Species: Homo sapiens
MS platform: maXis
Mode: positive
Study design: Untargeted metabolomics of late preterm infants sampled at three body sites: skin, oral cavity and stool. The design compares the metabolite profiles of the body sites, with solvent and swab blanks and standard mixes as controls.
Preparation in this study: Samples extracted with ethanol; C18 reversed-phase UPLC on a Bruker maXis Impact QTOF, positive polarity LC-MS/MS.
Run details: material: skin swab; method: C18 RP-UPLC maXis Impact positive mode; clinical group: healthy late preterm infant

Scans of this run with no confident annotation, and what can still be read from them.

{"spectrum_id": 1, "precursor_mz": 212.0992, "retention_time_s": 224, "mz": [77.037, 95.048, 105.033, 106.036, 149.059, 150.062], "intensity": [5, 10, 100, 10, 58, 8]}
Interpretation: Tentatively 2-(2-Hydroxyethoxy)ethyl benzoate, O=C(OCCOCCO)c1ccccc1 (C11H14O4, [M+H]+). Likely class: Benzene and substituted derivatives. What was isolated is the M+1 isotope of that ion.

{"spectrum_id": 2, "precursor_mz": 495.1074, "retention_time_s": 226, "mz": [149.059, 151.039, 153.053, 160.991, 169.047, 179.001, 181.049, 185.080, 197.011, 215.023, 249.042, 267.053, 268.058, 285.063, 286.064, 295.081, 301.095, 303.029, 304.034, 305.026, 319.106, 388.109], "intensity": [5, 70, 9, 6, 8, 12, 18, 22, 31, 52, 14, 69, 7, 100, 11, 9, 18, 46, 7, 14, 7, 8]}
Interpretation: Candidate ion formulas, none certain: C21H23N2O10S+ (100% of fragment height).

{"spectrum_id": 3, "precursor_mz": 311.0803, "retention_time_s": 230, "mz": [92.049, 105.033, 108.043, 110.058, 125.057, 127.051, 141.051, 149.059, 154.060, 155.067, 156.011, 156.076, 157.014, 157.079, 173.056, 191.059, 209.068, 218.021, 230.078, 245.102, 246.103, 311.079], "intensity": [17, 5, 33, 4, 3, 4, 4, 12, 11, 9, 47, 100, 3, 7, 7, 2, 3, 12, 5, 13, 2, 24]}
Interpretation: Likely Sulfadimethoxine, COc1cc(NS(=O)(=O)c2ccc(N)cc2)nc(OC)n1 (C12H14N4O4S, [M+H]+). Likely class: Benzene and substituted derivatives.
Possible structures for C12H14N4O4S [M+H]+ (probability): Sulfadimethoxine, COc1cc(NS(=O)(=O)c2ccc(N)cc2)nc(OC)n1 0.78; sulphamoprine, COc1cc(OC)nc(NS(=O)(=O)c2ccc(N)cc2)n1 0.09; Sulfadoxine, COc1ncnc(NS(=O)(=O)c2ccc(N)cc2)c1OC 0.05; other 0.08

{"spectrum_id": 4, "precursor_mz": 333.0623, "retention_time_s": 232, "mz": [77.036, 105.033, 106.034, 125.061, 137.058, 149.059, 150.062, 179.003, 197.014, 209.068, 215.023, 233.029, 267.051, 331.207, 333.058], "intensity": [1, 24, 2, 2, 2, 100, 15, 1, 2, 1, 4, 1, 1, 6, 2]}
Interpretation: Likely Sulfadimethoxine, COc1cc(NS(=O)(=O)c2ccc(N)cc2)nc(OC)n1 (C12H14N4O4S, [M+Na]+). Likely class: Benzene and substituted derivatives. This ion alone may not settle the call.

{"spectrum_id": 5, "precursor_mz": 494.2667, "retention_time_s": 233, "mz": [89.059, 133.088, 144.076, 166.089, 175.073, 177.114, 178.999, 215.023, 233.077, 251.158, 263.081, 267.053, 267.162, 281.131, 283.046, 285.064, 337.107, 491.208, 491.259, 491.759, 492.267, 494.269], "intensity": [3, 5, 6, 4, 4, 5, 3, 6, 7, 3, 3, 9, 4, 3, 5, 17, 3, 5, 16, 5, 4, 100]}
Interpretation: Ion formula probably C24H41NNaO8+. This ion alone may not settle the call.

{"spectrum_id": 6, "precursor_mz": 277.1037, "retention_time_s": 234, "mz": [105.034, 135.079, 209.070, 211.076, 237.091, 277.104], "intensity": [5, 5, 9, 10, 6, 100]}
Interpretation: Ion formula probably C13H18NaO5+. A better scan would help confirm this.

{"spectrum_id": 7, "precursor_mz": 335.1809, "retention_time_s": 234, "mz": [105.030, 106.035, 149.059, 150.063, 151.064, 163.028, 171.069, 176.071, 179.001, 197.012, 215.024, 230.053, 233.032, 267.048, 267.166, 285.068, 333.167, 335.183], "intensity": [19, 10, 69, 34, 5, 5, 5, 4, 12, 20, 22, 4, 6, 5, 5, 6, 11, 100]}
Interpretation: Ion formula probably C17H28NaO5+. This ion alone may not settle the call.

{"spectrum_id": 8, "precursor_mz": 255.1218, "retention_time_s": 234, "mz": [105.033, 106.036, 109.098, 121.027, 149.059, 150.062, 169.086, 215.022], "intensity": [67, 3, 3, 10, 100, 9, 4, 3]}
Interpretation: Likely 2-[2-(2-hydroxyethoxy)ethoxy]ethyl benzoate, O=C(OCCOCCOCCO)c1ccccc1 (C13H18O5, [M+H]+). Likely class: Benzene and substituted derivatives.
Possible structures for C13H18O5 [M+H]+ (probability): 2-[2-(2-hydroxyethoxy)ethoxy]ethyl benzoate, O=C(OCCOCCOCCO)c1ccccc1 0.79; other 0.21

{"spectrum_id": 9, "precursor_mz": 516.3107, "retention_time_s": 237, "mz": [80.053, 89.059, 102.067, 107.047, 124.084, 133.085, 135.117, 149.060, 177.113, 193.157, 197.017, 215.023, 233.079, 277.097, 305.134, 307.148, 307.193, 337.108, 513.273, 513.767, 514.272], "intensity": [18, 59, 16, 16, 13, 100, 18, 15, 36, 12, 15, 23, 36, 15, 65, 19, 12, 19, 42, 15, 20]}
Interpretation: Ion formula probably C26H46NO9+. A better scan would help confirm this.

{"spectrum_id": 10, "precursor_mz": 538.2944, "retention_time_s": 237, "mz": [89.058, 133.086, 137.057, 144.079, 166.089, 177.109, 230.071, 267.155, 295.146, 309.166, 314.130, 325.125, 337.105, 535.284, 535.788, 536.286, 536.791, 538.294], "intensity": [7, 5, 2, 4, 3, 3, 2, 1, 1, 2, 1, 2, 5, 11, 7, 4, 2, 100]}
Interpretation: Ion formula probably C26H45NNaO9+. This ion alone may not settle the call.

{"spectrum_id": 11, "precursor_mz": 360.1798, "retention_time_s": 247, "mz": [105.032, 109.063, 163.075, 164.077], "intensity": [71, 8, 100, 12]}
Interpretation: Tentatively Di(propylene glycol) dibenzoate, CC(COCC(C)OC(=O)c1ccccc1)OC(=O)c1ccccc1 (C20H22O5, [M+NH4]+).
Possible structures for C20H22O5 [M+NH4]+ (probability): Di(propylene glycol) dibenzoate, CC(COCC(C)OC(=O)c1ccccc1)OC(=O)c1ccccc1 0.63; 2-(2-benzoyloxypropoxy)propyl benzoate, CC(COC(=O)c1ccccc1)OCC(C)OC(=O)c1ccccc1 0.14; 2-(1-benzoyloxypropan-2-yloxy)propyl benzoate, CC(COC(=O)c1ccccc1)OC(C)COC(=O)c1ccccc1 0.06; 3-(3-benzoyloxypropoxy)propyl benzoate, O=C(OCCCOCCCOC(=O)c1ccccc1)c1ccccc1 0.04; other 0.13

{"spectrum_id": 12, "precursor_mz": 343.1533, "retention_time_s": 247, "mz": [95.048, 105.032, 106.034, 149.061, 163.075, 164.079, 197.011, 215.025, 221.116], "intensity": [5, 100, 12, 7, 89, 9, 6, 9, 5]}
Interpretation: Tentatively Di(propylene glycol) dibenzoate, CC(COCC(C)OC(=O)c1ccccc1)OC(=O)c1ccccc1 (C20H22O5, [M+H]+). Likely class: Benzene and substituted derivatives.
Possible structures for C20H22O5 [M+H]+ (probability): Di(propylene glycol) dibenzoate, CC(COCC(C)OC(=O)c1ccccc1)OC(=O)c1ccccc1 0.60; 2-(2-benzoyloxypropoxy)propyl benzoate, CC(COC(=O)c1ccccc1)OCC(C)OC(=O)c1ccccc1 0.11; 3-(3-benzoyloxypropoxy)propyl benzoate, O=C(OCCCOCCCOC(=O)c1ccccc1)c1ccccc1 0.10; 2-(1-benzoyloxypropan-2-yloxy)propyl benzoate, CC(COC(=O)c1ccccc1)OC(C)COC(=O)c1ccccc1 0.09; other 0.10

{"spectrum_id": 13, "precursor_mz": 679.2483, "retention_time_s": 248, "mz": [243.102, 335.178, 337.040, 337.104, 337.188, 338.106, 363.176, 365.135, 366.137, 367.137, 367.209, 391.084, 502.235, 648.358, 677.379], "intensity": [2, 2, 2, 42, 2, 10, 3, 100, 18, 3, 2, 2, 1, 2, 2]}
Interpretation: Candidate ion formulas, none certain: C29H43O18+ (90% of fragment height).

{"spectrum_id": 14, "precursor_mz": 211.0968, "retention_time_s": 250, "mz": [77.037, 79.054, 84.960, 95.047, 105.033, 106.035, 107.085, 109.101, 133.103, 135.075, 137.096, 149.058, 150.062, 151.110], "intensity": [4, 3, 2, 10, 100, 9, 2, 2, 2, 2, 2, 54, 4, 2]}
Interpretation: Likely 2-(2-Hydroxyethoxy)ethyl benzoate, O=C(OCCOCCO)c1ccccc1 (C11H14O4, [M+H]+). Likely class: Benzene and substituted derivatives.
Possible structures for C11H14O4 [M+H]+ (probability): 2-(2-Hydroxyethoxy)ethyl benzoate, O=C(OCCOCCO)c1ccccc1 0.75; other 0.25

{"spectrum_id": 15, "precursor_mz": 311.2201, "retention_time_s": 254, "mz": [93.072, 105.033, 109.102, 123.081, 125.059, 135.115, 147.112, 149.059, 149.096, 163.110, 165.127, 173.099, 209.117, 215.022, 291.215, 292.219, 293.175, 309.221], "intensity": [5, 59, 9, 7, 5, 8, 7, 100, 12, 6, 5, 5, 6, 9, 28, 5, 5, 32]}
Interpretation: Ion formula probably C18H31O4+. A better scan would help confirm this.

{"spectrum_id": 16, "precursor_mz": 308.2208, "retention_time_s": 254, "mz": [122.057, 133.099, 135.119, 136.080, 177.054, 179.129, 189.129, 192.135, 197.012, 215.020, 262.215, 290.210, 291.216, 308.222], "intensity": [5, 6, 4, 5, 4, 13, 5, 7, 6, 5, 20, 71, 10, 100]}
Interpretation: Losses from the precursor: H2O to 290.210, CH2O2 to 262.215. C18H30NO3+; most likely C18H29NO3 as [M+H]+. No structure assigned. A better scan would help confirm this.

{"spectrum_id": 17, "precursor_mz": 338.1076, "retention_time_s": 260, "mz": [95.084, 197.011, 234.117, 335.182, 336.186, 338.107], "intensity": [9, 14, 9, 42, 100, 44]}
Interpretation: Ion formula probably C18H18NaO5+. What was isolated is the M+1 isotope of that ion.

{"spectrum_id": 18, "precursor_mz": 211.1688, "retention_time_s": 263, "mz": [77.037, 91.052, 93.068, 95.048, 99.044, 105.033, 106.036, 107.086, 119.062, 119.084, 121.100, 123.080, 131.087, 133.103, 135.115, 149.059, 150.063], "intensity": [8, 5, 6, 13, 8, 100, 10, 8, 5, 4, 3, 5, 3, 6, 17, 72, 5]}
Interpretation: Ion formula C13H23O2+; adduct and structure open.

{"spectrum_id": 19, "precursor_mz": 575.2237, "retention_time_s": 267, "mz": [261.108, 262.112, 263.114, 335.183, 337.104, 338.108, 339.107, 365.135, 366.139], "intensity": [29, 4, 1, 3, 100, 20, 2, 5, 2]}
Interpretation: Ion formula probably C31H36NaO9+.

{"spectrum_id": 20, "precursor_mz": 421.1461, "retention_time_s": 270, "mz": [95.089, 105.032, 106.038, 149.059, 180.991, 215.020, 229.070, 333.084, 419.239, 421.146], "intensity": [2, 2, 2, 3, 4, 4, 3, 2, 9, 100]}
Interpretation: Ion formula probably C19H26NaO9+. A better scan would help confirm this.

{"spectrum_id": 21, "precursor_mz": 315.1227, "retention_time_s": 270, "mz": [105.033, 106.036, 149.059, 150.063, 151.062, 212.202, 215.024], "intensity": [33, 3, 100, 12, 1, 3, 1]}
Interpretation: Tentatively Diethylene glycol dibenzoate, O=C(OCCOCCOC(=O)c1ccccc1)c1ccccc1 (C18H18O5, [M+H]+).
Possible structures for C18H18O5 [M+H]+ (probability): Diethylene glycol dibenzoate, O=C(OCCOCCOC(=O)c1ccccc1)c1ccccc1 0.56; other 0.44

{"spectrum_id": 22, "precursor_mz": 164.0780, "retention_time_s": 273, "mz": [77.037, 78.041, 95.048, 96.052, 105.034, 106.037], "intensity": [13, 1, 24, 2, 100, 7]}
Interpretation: Ion formula C10H11O2+; adduct and structure open. What was isolated is the M+1 isotope of that ion.
